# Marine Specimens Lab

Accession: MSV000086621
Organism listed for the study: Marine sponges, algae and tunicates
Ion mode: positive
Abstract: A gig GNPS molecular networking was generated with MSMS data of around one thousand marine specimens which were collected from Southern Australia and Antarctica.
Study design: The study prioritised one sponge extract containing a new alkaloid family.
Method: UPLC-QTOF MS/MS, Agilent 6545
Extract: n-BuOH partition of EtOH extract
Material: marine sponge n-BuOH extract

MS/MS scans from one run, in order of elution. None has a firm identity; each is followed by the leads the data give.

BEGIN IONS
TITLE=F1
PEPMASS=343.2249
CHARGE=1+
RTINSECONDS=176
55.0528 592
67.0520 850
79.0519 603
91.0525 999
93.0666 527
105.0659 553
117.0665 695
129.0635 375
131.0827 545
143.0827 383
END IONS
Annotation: Ion formula C22H31O3+; adduct and structure open. Much of the strong signal is not assigned to this ion.

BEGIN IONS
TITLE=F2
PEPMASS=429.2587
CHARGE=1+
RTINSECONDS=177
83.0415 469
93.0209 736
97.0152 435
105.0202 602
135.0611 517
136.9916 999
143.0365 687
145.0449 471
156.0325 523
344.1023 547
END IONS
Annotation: Best ion formula, uncertain: C24H38NaO5+. This ion alone may not settle the call. Much of the strong signal is not assigned to this ion.

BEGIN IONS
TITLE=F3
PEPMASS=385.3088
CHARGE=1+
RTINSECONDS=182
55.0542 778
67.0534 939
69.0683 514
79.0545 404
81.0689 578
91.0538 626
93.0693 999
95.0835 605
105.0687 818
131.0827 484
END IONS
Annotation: Best ion formula, uncertain: C26H41O2+. Estimated probability 0.88.
Assigned peaks: m/z 105.0687 C8H9+; m/z 93.0693 C7H9+; m/z 91.0538 C7H7+; m/z 81.0689 C6H9+; m/z 79.0545 C6H7+; m/z 69.0683 C5H9+; m/z 67.0534 C5H7+; m/z 55.0542 C4H7+

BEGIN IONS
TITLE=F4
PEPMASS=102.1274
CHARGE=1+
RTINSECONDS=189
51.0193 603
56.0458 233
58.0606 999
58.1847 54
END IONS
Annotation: Ion formula C6H16N+; adduct and structure open. Much of the strong signal is not assigned to this ion.

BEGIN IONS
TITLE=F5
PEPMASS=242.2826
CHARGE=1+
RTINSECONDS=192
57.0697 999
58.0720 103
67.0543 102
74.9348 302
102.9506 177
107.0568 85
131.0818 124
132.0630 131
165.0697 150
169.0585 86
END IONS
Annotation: Best ion formula, uncertain: C16H36N+.

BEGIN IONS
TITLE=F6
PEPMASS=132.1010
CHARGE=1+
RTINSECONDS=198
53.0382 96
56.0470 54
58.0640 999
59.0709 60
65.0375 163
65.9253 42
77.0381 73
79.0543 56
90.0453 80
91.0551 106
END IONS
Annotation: C6H14NO2+; most likely C6H13NO2 as [M+H]+. No structure assigned. A better scan would help confirm this. Estimated probability 0.82.
Assigned peaks: m/z 79.0543 C6H7+; m/z 65.0375 C5H5+; m/z 58.0640 C3H8N+; m/z 53.0382 C4H5+

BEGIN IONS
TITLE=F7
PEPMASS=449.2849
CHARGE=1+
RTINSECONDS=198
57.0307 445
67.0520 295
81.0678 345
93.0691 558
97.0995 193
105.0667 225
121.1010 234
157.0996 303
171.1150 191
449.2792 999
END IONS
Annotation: Small ions: 121.1010 C9H13+.

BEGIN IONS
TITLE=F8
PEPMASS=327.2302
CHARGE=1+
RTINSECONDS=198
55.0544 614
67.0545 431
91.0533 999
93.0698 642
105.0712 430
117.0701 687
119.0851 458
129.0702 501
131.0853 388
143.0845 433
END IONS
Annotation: Small ions: 131.0853 C10H11+, 129.0702 C10H9+, 117.0701 C9H9+, 93.0698 C7H9+, 67.0545 C5H7+, 55.0544 C4H7+.

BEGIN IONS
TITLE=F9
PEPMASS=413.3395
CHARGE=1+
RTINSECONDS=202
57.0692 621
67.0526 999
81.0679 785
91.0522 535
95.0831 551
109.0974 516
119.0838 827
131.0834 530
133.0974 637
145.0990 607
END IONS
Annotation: Best ion formula, uncertain: C28H45O2+. Much of the strong signal is not assigned to this ion.

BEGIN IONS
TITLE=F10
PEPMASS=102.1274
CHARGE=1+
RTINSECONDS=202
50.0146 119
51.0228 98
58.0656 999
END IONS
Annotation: [M+H]+ of C6H15N, probably Triethylamine, CCN(CC)CC. Estimated probability 0.76.
Assigned peaks: m/z 58.0656 C3H8N+
Candidates for C6H15N [M+H]+, with the chance of each: Triethylamine, CCN(CC)CC, p=0.76; none of these, p=0.24

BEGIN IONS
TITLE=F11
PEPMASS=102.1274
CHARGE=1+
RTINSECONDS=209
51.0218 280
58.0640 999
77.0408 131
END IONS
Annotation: C6H16N+; most likely C6H15N as [M+H]+. No structure assigned. Likely class: Organonitrogen compounds. Estimated probability 0.92.
Assigned peaks: m/z 58.0640 C3H8N+
Candidates, with the chance of each: Triethylamine, CCN(CC)CC as [M+H]+, p=0.40; trimethyl(propyl)azanium, CCC[N+](C)(C)C as [M]+, p=0.22; N,N-dimethylbutylamine, CCCCN(C)C as [M+H]+, p=0.05; diethyl(dimethyl)azanium, CC[N+](C)(C)CC as [M]+, p=0.04; none of these, p=0.29

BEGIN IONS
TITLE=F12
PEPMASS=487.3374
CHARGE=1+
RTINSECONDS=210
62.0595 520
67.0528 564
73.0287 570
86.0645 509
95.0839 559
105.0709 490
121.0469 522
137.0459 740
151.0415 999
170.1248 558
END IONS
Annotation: Best ion formula, uncertain: C30H47O5+. A better scan would help confirm this. Much of the strong signal is not assigned to this ion.

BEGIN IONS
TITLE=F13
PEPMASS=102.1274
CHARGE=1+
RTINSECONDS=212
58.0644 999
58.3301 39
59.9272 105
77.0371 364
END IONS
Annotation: C6H16N+; most likely C6H15N as [M+H]+. No structure assigned. Likely class: Organonitrogen compounds. Estimated probability 0.95.
Assigned peaks: m/z 58.0644 C3H8N+
Candidates for C6H15N [M+H]+, with the chance of each: Triethylamine, CCN(CC)CC, p=0.38; 1,3-Dimethylbutylamine, CC(C)CC(C)N, p=0.13; Dipropylamine, CCCNCCC, p=0.11; none of these, p=0.38

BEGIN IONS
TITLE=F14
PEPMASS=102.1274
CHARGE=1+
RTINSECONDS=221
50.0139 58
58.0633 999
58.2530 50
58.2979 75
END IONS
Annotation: Ion formula C6H16N+; adduct and structure open. A better scan would help confirm this. Much of the strong signal is not assigned to this ion.

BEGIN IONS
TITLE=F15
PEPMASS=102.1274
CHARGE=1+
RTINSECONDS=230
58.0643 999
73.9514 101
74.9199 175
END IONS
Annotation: C6H16N+; most likely C6H15N as [M+H]+. No structure assigned. Estimated probability 0.96.
Assigned peaks: m/z 58.0643 C3H8N+
Candidates for C6H15N [M+H]+, with the chance of each: Triethylamine, CCN(CC)CC, p=0.38; 1,3-Dimethylbutylamine, CC(C)CC(C)N, p=0.14; Dipropylamine, CCCNCCC, p=0.08; none of these, p=0.40

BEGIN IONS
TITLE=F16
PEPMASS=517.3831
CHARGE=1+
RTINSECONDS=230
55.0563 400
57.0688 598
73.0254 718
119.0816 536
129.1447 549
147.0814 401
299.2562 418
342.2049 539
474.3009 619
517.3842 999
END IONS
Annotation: Small ions: 57.0688 C4H9+.

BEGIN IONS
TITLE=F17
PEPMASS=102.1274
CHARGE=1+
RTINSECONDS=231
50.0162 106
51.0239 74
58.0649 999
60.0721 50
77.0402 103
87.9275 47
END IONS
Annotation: [M+H]+ of C6H15N, probably Triethylamine, CCN(CC)CC. Estimated probability 0.75.
Assigned peaks: m/z 58.0649 C3H8N+
Candidates for C6H15N [M+H]+, with the chance of each: Triethylamine, CCN(CC)CC, p=0.75; none of these, p=0.25

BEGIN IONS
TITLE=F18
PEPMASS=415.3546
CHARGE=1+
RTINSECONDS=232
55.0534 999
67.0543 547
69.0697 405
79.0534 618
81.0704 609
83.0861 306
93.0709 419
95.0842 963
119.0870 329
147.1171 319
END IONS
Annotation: Ion formula C28H47O2+; adduct and structure open. A better scan would help confirm this. Estimated probability 0.97.
Assigned peaks: m/z 147.1171 C11H15+; m/z 95.0842 C7H11+; m/z 93.0709 C7H9+; m/z 83.0861 C6H11+; m/z 81.0704 C6H9+; m/z 79.0534 C6H7+; m/z 69.0697 C5H9+; m/z 67.0543 C5H7+; m/z 55.0534 C4H7+
Candidates for C28H46O2 [M+H]+, with the chance of each: C=C1C(=C(C)C=C2CCCC3(C)C2CCC3C(C)CCCC(C)C)CC(O)CC1O, p=0.07; C=C1C(=CC=C2CCCC3(C)C2CCC3C(C)CCCC(C)C)CC(O)CC1CO, p=0.07; C=C1C(=CC=C2CCCC3(C)C2CCC3C(C)CCC(C)C(C)C)CC(O)CC1O, p=0.03; none of these, p=0.83

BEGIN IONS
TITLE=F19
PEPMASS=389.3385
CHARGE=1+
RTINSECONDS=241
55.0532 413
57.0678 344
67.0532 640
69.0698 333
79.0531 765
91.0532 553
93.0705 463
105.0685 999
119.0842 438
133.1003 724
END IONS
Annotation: Ranked ion formulas (unconfirmed): C26H45O2+ (85% of fragment height). Under C26H45O2+: assigned ions: 133.1003 C10H13+, 119.0842 C9H11+, 105.0685 C8H9+, 93.0705 C7H9+, 91.0532 C7H7+, 79.0531 C6H7+, 69.0698 C5H9+, 67.0532 C5H7+, 55.0532 C4H7+.

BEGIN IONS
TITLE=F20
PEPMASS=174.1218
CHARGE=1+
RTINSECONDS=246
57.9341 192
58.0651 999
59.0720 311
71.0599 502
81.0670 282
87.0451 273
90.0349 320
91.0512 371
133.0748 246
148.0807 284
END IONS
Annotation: Best ion formula, uncertain: C7H16N3O2+. A better scan would help confirm this. Estimated probability 0.81.
Assigned peaks: m/z 91.0512 C2H7N2O2+; m/z 90.0349 C6H4N+; m/z 87.0451 C4H7O2+; m/z 71.0599 C3H7N2+; m/z 58.0651 C3H8N+

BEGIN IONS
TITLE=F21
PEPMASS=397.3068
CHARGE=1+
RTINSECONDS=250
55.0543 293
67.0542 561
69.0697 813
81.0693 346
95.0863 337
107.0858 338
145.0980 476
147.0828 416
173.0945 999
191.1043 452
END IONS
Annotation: Small ions: 107.0858 C8H11+, 95.0863 C7H11+, 69.0697 C5H9+, 67.0542 C5H7+, 55.0543 C4H7+.

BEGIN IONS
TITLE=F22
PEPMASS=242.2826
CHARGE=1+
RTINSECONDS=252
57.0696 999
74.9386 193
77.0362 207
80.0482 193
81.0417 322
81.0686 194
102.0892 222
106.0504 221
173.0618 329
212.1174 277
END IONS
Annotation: Best ion formula, uncertain: C16H36N+. Much of the strong signal is not assigned to this ion.

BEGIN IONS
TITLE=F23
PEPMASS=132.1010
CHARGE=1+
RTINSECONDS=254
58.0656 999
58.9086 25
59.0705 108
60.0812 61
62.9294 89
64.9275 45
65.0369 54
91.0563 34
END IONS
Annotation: Ion formula C6H14NO2+; adduct and structure open. A better scan would help confirm this. Estimated probability 0.97.
Assigned peaks: m/z 60.0812 C3H10N+; m/z 58.0656 C3H8N+
Candidates, with the chance of each: Beta-alanine betaine, C[N+](C)(C)CCC(=O)[O-] as [M]+, p=0.23; Alanine betaine, CC(C(=O)[O-])[N+](C)(C)C as [M+H]+, p=0.06; (3-hydroxy-2-oxopropyl)-trimethylazanium, C[N+](C)(C)CC(=O)CO as [M]+, p=0.05; (2-methoxy-2-oxoethyl)-trimethylazanium, COC(=O)C[N+](C)(C)C as [M]+, p=0.04; none of these, p=0.62

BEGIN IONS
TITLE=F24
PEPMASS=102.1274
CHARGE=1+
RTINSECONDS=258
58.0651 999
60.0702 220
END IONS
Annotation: C6H16N+; most likely C6H15N as [M+H]+. No structure assigned. A better scan would help confirm this. Estimated probability 0.90.
Assigned peaks: m/z 58.0651 C3H8N+
Candidates for C6H15N [M+H]+, with the chance of each: Triethylamine, CCN(CC)CC, p=0.35; hexylamine, CCCCCCN, p=0.14; 1,3-Dimethylbutylamine, CC(C)CC(C)N, p=0.11; none of these, p=0.40

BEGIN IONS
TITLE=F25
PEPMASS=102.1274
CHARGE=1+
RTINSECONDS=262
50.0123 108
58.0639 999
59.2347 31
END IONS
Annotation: [M+H]+ of C6H15N, probably Triethylamine, CCN(CC)CC. A better scan would help confirm this. Estimated probability 0.72.
Assigned peaks: m/z 58.0639 C3H8N+
Candidates for C6H15N [M+H]+, with the chance of each: Triethylamine, CCN(CC)CC, p=0.72; none of these, p=0.28

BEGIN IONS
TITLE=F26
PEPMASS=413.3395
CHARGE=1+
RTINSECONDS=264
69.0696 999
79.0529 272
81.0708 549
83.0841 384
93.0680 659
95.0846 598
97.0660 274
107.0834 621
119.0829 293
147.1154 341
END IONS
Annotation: Best ion formula, uncertain: C28H45O2+.

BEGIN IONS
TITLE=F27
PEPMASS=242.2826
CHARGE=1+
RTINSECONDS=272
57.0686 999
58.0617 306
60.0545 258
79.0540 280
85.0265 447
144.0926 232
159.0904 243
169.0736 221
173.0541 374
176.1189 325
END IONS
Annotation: Best ion formula, uncertain: C16H36N+. Much of the strong signal is not assigned to this ion.

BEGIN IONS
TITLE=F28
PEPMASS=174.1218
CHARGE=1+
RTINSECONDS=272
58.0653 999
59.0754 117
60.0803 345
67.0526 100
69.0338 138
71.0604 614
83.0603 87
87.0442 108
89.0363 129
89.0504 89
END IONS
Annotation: Best ion formula, uncertain: C7H16N3O2+. Estimated probability 0.83.
Assigned peaks: m/z 87.0442 C4H7O2+; m/z 83.0603 C4H7N2+; m/z 71.0604 C3H7N2+; m/z 69.0338 C4H5O+; m/z 60.0803 C3H10N+; m/z 58.0653 C3H8N+

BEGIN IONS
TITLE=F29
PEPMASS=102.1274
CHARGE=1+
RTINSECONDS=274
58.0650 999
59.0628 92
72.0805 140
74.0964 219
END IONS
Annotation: Tentatively Triethylamine, CCN(CC)CC or a related isomer (C6H15N, [M+H]+). Estimated probability 0.50.
Assigned peaks: m/z 74.0964 C4H12N+; m/z 72.0805 C4H10N+; m/z 58.0650 C3H8N+
Candidates for C6H15N [M+H]+, with the chance of each: Triethylamine, CCN(CC)CC, p=0.49; none of these, p=0.51

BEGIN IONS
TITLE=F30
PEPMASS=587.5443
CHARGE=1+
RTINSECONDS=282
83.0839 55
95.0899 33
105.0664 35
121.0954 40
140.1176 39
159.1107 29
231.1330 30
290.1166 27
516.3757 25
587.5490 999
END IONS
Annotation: Ion formula C36H72N2NaO2+; adduct and structure open. This ion alone may not settle the call.

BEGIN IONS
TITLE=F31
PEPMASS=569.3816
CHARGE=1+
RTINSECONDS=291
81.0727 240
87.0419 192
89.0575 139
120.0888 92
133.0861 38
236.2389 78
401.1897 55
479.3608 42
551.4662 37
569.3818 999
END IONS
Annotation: Ion formula C30H58NaO6S+; adduct and structure open. This ion alone may not settle the call.

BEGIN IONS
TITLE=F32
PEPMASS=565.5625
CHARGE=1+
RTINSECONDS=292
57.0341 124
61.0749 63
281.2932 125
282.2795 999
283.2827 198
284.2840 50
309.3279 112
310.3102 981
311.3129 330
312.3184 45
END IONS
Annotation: [M+H]+ of C36H72N2O2; probably N-[2-(hexadecanoylamino)ethyl]octadecanamide, CCCCCCCCCCCCCCCCCC(=O)NCCNC(=O)CCCCCCCCCCCCCCC or a near isomer. Estimated probability 0.71.
Assigned peaks: m/z 310.3102 C20H40NO+; m/z 309.3279 C20H41N2+; m/z 282.2795 C18H36NO+; m/z 281.2932 C18H37N2+; m/z 61.0749 C2H9N2+; m/z 57.0341 C3H5O+
Candidates for C36H72N2O2 [M+H]+, with the chance of each: N-[2-(hexadecanoylamino)ethyl]octadecanamide, CCCCCCCCCCCCCCCCCC(=O)NCCNC(=O)CCCCCCCCCCCCCCC, p=0.71; none of these, p=0.29

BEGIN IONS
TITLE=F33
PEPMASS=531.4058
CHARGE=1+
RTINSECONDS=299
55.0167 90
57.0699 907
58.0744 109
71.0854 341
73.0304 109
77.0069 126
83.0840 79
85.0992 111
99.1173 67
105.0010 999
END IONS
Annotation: [M+H]+ of C30H58O5S; probably CCCCCCCCCCCCOC(=O)CCSCCC(=O)OCCCCCCC(O)CCCCC or a near isomer. Likely class: Carboxylic acids and derivatives. Estimated probability 0.84.
Assigned peaks: m/z 105.0010 C3H5O2S+; m/z 99.1173 C7H15+; m/z 83.0840 C6H11+; m/z 77.0069 C2H5OS+; m/z 71.0854 C5H11+; m/z 57.0699 C4H9+; m/z 55.0167 C3H3O+
Candidates for C30H58O5S [M+H]+, with the chance of each: Didodecyl 3,3'-sulphinylbispropionate, CCCCCCCCCCCCOC(=O)CC[S+]([O-])CCC(=O)OCCCCCCCCCCCC, p=0.30; CCCCCCCCCCCCOC(=O)CCSCCC(=O)OCCCCCCC(O)CCCCC, p=0.05; CCCCCCCCCCCCOC(=O)CCSCC(O)C(=O)OCCCCCCCCCCCC, p=0.04; CC(C)CCCCCCCCCOC(=O)CC[S+]([O-])CCC(=O)OCCCCCCCCCC(C)C (in silico), p=0.03; CCCCCCCCCCCCOC(=O)CCSCCC(=O)OCCCCCCCCCCCCO (in silico), p=0.03; none of these, p=0.55

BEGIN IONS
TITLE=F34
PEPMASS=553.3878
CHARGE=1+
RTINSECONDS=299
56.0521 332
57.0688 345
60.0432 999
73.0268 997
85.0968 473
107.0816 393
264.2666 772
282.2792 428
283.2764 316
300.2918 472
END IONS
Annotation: Best ion formula, uncertain: C30H58NaO5S+. A better scan would help confirm this. Much of the strong signal is not assigned to this ion.
